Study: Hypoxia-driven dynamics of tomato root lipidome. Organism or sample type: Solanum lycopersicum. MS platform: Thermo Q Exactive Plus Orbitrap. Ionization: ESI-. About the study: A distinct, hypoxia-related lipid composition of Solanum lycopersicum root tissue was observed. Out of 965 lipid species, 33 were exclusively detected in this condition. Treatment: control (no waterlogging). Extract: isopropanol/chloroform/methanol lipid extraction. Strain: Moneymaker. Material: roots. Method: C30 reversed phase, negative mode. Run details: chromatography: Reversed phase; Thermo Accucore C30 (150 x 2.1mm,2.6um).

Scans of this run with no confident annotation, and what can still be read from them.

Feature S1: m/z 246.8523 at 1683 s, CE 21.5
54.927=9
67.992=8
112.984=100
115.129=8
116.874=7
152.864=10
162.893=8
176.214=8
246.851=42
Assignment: Reads as inorganic or metal-containing ion. This scan alone may not settle the call. Estimated probability 0.78.

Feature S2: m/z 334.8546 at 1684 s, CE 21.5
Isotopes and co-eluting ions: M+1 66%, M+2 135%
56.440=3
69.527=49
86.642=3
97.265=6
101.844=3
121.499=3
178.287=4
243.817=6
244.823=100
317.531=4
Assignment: Reads as inorganic or metal-containing ion. This scan alone may not settle the call. Estimated probability 0.78.

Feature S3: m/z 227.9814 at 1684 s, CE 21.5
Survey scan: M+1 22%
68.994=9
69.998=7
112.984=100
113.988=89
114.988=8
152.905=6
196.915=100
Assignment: Reads as inorganic or metal-containing ion. Estimated probability 0.80.

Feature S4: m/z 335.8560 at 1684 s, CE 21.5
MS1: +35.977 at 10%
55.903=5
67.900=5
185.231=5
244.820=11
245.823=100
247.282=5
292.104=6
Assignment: Reads as inorganic or metal-containing ion. Estimated probability 0.65.

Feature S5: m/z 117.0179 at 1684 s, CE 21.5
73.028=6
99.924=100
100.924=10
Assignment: Reads as inorganic or metal-containing ion. This scan alone may not settle the call. Estimated probability 0.78. The spectrum may be mixed.

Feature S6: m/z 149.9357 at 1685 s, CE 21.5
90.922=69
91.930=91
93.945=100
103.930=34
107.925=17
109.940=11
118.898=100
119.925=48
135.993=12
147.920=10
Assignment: Reads as inorganic or metal-containing ion. Estimated probability 0.80.

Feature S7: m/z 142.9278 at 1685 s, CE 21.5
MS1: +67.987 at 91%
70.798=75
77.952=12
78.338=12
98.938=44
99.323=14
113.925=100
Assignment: Reads as inorganic or metal-containing ion. This scan alone may not settle the call. Estimated probability 0.78.

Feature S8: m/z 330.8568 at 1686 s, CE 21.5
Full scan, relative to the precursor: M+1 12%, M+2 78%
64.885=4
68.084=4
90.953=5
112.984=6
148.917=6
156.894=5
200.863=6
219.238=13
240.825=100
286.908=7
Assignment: Reads as inorganic or metal-containing ion. This scan alone may not settle the call. Estimated probability 0.78.
